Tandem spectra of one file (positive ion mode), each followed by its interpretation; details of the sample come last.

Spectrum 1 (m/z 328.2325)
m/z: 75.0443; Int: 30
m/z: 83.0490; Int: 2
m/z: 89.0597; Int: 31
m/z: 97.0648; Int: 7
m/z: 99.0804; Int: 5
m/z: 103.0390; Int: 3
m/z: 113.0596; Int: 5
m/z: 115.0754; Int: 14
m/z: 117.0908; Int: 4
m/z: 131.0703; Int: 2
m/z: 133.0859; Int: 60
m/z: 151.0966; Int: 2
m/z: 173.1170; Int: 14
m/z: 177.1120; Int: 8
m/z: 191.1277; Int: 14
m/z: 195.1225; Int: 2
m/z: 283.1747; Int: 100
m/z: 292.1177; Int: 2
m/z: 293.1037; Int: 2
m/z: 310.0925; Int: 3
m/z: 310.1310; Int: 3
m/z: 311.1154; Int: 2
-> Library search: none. Formula: undetermined. By mass alone: 115.0754 C6H11O2+, 113.0596 C6H9O2+, 97.0648 C6H9O+, 89.0597 C4H9O2+, 75.0443 C3H7O2+. RT 2.9 min.

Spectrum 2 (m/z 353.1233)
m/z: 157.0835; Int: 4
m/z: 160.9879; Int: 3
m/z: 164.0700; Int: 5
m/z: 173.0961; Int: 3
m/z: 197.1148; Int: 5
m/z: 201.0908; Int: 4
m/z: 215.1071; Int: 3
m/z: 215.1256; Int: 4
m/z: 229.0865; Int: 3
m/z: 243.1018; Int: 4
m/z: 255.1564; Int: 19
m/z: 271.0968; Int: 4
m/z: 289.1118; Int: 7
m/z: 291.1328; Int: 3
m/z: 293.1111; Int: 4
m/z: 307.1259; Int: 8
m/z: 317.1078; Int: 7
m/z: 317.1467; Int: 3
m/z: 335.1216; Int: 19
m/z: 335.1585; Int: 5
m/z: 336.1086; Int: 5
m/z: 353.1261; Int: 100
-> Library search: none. Formula: undetermined. RT 2.9 min.

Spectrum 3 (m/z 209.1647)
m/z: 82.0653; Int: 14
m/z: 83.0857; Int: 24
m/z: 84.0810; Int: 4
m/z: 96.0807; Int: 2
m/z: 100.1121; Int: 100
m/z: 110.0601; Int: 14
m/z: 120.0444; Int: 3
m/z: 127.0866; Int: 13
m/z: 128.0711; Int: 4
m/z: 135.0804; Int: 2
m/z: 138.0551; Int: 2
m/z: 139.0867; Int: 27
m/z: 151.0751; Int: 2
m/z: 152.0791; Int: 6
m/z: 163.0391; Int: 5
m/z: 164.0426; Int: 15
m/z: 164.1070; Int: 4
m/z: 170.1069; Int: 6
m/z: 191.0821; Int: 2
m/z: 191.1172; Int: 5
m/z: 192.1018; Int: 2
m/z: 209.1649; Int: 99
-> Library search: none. Formula: undetermined. By mass alone: 139.0867 C7H11N2O+, 127.0866 C6H11N2O+, 110.0601 C6H8NO+, 100.1121 C6H14N+, 83.0857 C6H11+, 82.0653 C5H8N+. RT 2.9 min.

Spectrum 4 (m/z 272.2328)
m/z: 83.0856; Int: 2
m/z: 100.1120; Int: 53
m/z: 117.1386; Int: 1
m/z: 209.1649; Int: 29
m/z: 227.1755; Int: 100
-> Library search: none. Formula: undetermined. By mass alone: 100.1120 C6H14N+. RT 3.0 min.

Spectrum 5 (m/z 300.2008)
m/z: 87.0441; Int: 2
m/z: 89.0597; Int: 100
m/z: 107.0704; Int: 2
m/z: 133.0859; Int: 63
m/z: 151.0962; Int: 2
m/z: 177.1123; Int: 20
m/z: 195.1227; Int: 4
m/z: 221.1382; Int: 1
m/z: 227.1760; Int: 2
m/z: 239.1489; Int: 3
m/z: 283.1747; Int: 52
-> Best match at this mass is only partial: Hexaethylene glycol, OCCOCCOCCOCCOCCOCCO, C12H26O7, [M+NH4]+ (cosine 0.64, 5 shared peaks). Formula: undetermined. By mass alone: 89.0597 C4H9O2+. RT 3.0 min.

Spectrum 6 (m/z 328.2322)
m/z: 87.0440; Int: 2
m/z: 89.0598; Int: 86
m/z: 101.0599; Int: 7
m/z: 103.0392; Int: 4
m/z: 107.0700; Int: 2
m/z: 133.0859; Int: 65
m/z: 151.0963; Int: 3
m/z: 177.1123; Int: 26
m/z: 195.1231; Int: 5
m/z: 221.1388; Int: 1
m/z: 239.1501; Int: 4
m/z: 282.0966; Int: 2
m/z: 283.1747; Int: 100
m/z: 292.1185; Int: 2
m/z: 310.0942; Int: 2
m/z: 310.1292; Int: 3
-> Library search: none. Formula: undetermined. By mass alone: 101.0599 C5H9O2+, 89.0598 C4H9O2+. RT 3.0 min.

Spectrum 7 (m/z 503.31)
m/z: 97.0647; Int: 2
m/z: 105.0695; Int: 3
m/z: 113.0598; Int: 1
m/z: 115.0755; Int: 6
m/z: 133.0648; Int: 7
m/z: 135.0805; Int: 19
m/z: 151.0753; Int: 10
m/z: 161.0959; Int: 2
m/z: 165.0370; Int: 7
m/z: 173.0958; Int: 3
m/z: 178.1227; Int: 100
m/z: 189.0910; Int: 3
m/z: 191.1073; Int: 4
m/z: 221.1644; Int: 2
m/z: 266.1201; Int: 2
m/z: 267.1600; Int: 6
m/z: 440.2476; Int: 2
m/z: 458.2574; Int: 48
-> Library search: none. Formula: undetermined. By mass alone: 135.0805 C9H11O+, 115.0755 C6H11O2+. RT 3.0 min.

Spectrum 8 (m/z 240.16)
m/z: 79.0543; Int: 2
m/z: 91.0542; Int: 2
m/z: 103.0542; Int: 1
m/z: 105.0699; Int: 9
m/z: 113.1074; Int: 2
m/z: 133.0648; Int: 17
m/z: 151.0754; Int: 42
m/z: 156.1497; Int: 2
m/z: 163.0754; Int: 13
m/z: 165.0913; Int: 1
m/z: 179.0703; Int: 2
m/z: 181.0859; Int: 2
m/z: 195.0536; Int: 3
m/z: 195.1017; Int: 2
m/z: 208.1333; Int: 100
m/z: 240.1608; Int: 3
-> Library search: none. Formula: undetermined. By mass alone: 105.0699 C8H9+. RT 3.0 min.

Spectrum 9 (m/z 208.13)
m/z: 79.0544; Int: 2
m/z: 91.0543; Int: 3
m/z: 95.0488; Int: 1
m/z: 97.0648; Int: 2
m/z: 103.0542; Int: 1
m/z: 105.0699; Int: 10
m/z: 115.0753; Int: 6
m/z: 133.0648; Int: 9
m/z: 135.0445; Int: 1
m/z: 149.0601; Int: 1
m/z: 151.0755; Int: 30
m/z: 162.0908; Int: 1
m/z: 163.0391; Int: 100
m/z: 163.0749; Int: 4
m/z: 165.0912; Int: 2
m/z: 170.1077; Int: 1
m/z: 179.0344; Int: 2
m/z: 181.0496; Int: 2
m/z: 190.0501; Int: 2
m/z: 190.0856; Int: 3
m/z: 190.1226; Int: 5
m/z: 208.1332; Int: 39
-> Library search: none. Formula: undetermined. By mass alone: 115.0753 C6H11O2+. RT 3.0 min.

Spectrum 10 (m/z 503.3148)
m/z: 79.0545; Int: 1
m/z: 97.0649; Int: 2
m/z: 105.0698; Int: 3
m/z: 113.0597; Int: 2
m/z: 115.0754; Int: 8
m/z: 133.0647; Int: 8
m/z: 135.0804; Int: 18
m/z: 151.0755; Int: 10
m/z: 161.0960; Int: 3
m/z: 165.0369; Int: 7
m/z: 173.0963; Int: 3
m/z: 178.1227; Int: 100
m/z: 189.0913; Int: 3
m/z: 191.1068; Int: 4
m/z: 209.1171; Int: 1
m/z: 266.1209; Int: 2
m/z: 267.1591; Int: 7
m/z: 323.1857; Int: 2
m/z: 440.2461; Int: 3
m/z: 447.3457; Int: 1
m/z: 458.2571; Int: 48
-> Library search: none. Formula: undetermined. By mass alone: 135.0804 C9H11O+, 115.0754 C6H11O2+. RT 3.1 min.

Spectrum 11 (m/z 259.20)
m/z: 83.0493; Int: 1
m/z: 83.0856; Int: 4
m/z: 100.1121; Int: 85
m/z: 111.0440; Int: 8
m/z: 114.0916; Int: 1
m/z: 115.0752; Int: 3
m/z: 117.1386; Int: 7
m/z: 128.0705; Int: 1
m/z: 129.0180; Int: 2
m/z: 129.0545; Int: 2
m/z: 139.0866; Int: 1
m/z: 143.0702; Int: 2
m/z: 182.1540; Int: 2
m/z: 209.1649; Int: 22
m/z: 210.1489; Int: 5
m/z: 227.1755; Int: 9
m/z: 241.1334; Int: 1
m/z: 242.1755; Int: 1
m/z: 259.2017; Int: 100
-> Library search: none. Formula: undetermined. By mass alone: 117.1386 C6H17N2+, 100.1121 C6H14N+. RT 3.1 min.

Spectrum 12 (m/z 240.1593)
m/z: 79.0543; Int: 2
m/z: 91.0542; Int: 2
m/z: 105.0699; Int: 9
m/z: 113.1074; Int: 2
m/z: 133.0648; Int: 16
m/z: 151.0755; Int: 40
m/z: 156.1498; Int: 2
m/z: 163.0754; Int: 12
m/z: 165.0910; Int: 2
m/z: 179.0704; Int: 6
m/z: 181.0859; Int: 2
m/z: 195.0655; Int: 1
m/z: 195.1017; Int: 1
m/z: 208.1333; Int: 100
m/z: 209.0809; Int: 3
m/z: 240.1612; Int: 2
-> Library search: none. Formula: undetermined. By mass alone: 105.0699 C8H9+. RT 3.1 min.

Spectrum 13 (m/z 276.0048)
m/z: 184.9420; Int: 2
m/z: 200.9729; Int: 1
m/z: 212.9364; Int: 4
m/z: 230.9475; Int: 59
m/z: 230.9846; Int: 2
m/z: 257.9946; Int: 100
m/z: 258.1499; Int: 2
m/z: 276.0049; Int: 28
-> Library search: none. Formula: undetermined. RT 3.1 min.

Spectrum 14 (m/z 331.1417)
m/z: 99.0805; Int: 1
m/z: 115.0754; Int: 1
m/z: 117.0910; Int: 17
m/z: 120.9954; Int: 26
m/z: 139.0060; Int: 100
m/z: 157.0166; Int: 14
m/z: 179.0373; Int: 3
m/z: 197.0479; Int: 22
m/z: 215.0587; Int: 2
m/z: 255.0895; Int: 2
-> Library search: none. Formula: undetermined. By mass alone: 117.0910 C6H13O2+. RT 3.1 min.

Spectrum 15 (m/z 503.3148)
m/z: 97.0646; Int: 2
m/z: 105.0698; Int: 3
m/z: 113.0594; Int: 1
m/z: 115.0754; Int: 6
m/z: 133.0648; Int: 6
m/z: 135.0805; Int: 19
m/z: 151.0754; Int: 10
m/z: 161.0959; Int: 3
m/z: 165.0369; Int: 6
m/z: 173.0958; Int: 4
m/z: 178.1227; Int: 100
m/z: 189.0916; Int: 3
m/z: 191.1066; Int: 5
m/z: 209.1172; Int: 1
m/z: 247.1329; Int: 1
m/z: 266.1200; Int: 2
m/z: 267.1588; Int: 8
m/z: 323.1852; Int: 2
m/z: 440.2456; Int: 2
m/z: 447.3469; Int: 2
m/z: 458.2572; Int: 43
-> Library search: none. Formula: undetermined. By mass alone: 135.0805 C9H11O+, 115.0754 C6H11O2+. RT 3.2 min.

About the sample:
Source given for the study: environmental samples
Instrument: Q Exactive
Preparation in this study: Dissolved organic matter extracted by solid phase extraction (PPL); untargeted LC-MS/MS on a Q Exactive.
Setting: coral reef incubation experiment
Material: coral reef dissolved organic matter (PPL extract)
Extract: solid phase extraction PPL
Title: Coral reef DOM - REACTOME Hawaii 2017
Accession: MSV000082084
